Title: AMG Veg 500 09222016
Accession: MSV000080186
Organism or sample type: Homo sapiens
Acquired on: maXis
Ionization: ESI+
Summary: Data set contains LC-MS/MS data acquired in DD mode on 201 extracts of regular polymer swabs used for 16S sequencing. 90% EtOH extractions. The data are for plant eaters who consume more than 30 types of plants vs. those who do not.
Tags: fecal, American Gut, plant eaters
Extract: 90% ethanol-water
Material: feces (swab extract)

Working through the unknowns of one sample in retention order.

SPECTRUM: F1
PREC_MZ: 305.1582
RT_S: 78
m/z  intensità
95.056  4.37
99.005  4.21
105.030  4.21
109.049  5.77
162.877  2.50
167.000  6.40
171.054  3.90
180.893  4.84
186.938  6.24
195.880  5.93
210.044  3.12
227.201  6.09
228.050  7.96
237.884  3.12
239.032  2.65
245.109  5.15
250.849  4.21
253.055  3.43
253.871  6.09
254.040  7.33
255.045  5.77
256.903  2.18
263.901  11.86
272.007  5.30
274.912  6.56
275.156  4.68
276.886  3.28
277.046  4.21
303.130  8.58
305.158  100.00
Best ion formula, uncertain: C12H26NaO7+. This ion alone may not settle the call.

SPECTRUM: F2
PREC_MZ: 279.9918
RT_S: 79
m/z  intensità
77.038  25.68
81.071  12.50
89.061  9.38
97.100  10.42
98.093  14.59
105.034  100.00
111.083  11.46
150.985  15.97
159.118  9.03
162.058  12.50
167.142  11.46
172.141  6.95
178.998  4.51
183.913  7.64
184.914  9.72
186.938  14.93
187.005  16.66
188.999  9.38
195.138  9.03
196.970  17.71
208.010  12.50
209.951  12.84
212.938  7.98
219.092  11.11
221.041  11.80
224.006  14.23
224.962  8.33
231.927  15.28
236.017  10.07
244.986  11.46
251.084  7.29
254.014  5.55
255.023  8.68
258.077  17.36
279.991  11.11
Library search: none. No formula scored well. Low-mass fragments fit 77.038 C6H5+.

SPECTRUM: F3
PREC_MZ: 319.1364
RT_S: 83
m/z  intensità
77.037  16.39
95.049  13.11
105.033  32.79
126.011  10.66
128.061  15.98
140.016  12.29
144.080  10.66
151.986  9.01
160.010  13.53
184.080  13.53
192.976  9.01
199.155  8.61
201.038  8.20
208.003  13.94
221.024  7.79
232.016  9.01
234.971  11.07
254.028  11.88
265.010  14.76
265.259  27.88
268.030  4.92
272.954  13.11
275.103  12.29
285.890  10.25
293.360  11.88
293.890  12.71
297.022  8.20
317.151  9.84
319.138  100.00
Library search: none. No formula scored well. Low-mass fragments fit 95.049 C6H7O+.

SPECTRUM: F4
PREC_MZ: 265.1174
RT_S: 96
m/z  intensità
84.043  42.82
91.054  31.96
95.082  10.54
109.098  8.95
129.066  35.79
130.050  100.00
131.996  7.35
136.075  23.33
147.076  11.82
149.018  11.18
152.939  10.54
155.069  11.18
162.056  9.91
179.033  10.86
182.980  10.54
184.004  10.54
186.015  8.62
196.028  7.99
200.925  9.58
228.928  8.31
[M+H]+ of C13H16N2O4; a weak lead is Phenylacetylglutamine, NC(=O)CCC(NC(=O)Cc1ccccc1)C(=O)O or something close to it. A better scan would help confirm this. Estimated probability 0.56.
Possible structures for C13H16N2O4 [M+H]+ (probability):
  Phenylacetylglutamine, NC(=O)CCC(NC(=O)Cc1ccccc1)C(=O)O (0.35)
  other (0.65)
Peak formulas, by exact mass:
  91.054 C7H7+
  130.050 C5H8NO3+
  136.075 C8H10NO+
  147.076 C5H11N2O3+
  179.033 C9H7O4+

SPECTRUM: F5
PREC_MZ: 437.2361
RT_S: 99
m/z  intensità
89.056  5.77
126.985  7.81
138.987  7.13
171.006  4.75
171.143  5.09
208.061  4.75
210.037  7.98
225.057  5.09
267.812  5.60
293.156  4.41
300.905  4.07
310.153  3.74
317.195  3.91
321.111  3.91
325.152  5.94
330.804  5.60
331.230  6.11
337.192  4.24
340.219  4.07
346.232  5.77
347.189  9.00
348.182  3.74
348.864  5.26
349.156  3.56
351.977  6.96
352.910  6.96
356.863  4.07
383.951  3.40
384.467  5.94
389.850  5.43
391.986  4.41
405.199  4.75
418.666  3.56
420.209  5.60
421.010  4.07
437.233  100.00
Best ion formula, uncertain: C18H38NaO10+. This ion alone may not settle the call.

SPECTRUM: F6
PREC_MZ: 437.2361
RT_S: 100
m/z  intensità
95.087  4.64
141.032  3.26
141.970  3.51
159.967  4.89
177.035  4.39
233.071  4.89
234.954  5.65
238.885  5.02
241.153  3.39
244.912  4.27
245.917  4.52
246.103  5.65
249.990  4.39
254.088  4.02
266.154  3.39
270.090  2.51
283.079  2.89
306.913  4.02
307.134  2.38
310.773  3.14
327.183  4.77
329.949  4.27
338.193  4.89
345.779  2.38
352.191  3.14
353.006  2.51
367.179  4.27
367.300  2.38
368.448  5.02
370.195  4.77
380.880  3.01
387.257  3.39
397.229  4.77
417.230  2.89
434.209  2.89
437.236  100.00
Best ion formula, uncertain: C18H38NaO10+. This ion alone may not settle the call.

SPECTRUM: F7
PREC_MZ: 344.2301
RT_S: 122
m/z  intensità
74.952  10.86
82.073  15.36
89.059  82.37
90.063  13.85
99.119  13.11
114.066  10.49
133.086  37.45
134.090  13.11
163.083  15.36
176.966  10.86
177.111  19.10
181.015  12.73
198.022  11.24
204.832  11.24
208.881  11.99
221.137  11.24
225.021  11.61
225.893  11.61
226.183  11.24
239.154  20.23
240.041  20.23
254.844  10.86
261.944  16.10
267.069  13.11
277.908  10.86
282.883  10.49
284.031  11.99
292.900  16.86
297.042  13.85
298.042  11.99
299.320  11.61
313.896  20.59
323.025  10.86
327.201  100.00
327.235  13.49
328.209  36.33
Best ion formula, uncertain: C14H34NO8+. A better scan would help confirm this.

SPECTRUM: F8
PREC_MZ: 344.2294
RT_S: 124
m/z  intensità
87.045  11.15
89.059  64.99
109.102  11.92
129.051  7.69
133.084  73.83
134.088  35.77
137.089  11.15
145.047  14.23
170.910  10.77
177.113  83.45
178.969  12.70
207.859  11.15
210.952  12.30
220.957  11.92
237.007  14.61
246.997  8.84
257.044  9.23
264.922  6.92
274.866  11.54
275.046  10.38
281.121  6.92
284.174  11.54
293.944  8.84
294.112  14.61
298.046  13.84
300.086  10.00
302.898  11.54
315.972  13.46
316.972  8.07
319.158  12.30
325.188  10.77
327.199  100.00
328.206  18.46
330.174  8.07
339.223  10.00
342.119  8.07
Best ion formula, uncertain: C14H34NO8+. A better scan would help confirm this.

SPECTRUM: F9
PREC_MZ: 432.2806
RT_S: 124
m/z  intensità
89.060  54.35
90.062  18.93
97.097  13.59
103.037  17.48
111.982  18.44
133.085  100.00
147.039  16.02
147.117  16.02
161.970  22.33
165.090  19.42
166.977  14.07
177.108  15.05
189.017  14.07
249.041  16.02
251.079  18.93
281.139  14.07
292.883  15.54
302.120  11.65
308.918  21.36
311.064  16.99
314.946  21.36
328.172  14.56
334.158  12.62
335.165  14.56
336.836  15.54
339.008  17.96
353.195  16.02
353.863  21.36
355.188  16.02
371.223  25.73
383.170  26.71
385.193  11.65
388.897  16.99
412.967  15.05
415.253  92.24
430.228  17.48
Best ion formula, uncertain: C18H42NO10+. Much of the strong signal is not assigned to this ion.

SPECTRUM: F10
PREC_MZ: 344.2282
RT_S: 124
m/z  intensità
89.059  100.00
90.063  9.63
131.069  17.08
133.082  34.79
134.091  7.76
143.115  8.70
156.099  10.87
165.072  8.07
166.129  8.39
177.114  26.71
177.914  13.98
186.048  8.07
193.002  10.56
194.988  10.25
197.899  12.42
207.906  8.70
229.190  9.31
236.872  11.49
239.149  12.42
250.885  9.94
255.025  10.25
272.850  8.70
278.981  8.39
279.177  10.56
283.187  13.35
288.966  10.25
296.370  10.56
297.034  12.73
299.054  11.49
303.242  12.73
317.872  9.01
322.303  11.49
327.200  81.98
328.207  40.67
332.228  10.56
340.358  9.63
Best ion formula, uncertain: C14H34NO8+.

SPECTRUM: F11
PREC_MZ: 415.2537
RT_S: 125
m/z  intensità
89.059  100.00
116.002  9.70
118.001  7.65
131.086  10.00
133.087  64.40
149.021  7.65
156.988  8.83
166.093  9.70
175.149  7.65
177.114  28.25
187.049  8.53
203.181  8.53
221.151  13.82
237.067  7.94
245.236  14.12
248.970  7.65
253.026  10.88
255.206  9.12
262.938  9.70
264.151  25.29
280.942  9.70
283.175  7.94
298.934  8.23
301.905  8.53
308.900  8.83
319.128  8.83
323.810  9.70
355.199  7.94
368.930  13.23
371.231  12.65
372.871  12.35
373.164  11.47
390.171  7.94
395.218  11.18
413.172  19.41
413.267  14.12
[M+H]+ of C18H38O10; a weak lead is Nonaethylene glycol, OCCOCCOCCOCCOCCOCCOCCOCCOCCO or something close to it.

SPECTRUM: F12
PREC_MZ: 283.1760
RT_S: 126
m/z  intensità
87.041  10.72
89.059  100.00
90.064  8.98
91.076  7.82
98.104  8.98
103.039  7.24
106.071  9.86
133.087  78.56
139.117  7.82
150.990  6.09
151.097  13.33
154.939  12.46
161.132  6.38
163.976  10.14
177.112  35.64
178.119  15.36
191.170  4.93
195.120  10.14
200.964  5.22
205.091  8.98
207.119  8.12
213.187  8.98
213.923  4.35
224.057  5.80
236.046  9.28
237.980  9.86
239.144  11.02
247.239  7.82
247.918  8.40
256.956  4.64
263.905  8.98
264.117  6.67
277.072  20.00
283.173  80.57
Tentatively Hexaethylene glycol, OCCOCCOCCOCCOCCOCCO (C12H26O7, [M+H]+). Estimated probability 0.58.
Possible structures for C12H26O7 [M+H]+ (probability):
  Hexaethylene glycol, OCCOCCOCCOCCOCCOCCO (0.58)
  other (0.42)
Peak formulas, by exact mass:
  89.059 C4H9O2+
  91.076 C4H11O2+
  103.039 C4H7O3+
  151.097 C6H15O4+
  177.112 C8H17O4+
  283.173 C12H27O7+ precursor

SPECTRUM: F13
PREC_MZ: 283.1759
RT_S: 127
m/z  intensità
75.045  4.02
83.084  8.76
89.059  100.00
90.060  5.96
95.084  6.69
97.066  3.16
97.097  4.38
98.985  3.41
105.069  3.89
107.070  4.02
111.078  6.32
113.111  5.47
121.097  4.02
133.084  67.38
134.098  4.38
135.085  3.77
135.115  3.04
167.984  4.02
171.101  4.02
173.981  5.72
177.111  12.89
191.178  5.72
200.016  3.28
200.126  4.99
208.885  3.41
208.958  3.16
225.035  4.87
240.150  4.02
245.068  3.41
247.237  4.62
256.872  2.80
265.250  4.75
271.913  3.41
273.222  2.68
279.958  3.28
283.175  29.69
Tentatively Hexaethylene glycol, OCCOCCOCCOCCOCCOCCO (C12H26O7, [M+H]+). Class: Organooxygen compounds. Estimated probability 0.58.
Possible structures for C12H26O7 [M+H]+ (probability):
  Hexaethylene glycol, OCCOCCOCCOCCOCCOCCO (0.58)
  other (0.42)
Peak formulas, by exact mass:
  75.045 C3H7O2+
  89.059 C4H9O2+
  107.070 C4H11O3+
  171.101 C9H15O3+
  177.111 C8H17O4+
  283.175 C12H27O7+ precursor

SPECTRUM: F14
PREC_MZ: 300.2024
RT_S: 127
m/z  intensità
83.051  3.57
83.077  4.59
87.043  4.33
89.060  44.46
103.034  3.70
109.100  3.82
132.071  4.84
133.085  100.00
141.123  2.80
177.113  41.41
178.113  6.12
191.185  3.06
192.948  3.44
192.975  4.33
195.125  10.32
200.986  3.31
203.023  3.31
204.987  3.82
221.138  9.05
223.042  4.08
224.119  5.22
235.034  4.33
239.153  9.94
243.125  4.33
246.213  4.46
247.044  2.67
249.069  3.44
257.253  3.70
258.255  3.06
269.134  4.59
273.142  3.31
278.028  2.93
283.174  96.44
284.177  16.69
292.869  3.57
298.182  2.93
Best ion formula, uncertain: C12H30NO7+. This ion alone may not settle the call. Estimated probability 0.77.
Peak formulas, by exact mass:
  87.043 C4H7O2+
  133.085 C6H13O3+
  195.125 C11H17NO2+•
  221.138 C10H21O5+
  283.174 C12H27O7+

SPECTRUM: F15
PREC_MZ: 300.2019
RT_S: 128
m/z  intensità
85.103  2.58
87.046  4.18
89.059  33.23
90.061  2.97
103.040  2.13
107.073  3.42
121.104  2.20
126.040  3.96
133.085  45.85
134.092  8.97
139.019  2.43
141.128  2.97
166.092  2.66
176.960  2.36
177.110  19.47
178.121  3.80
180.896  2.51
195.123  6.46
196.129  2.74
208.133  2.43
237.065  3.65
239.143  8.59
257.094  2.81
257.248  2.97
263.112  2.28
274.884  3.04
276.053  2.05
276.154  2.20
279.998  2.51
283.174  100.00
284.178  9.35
Likely Hexaethylene glycol, OCCOCCOCCOCCOCCOCCO (C12H26O7, [M+NH4]+). Estimated probability 0.79.
Possible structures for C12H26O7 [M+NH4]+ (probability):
  Hexaethylene glycol, OCCOCCOCCOCCOCCOCCO (0.79)
  other (0.21)
Peak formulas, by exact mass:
  89.059 C4H9O2+ (piece *CCOCCO)
  133.085 C6H13O3+ (piece *CCOCCOCCO)
  283.174 C12H27O7+

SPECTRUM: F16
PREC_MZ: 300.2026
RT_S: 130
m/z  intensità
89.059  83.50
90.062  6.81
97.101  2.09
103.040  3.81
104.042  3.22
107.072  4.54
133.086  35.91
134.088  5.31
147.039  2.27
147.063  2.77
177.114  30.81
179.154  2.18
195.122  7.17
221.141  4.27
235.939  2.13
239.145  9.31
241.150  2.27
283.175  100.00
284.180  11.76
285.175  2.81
Likely Hexaethylene glycol, OCCOCCOCCOCCOCCOCCO (C12H26O7, [M+NH4]+). Estimated probability 0.80.
Possible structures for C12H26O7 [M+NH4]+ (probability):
  Hexaethylene glycol, OCCOCCOCCOCCOCCOCCO (0.80)
  other (0.20)
Peak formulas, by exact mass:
  89.059 C4H9O2+ (piece *CCOCCO)
  133.086 C6H13O3+ (piece *CCOCCOCCO)
  195.122 C8H19O5+ (piece *OCCOCCOCCOCCO)
  283.175 C12H27O7+
